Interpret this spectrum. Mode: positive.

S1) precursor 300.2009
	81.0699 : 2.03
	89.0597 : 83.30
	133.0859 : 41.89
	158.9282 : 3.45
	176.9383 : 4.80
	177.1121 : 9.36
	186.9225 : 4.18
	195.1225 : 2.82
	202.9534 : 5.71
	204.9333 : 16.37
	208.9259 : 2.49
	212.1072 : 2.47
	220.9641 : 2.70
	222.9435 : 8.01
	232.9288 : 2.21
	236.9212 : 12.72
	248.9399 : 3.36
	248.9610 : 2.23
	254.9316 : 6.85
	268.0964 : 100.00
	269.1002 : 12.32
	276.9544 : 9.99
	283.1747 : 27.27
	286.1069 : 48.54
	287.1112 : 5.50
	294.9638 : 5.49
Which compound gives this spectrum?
Composition C12H30NO7+; not identified further. Much of the strong signal is not assigned to this ion. It comes off at 5.0 min.

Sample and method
Acquired on: Q Exactive
Study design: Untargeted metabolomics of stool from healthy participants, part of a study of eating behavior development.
Run type: standard
Method: C18 RP-UHPLC, Q Exactive, positive mode
Data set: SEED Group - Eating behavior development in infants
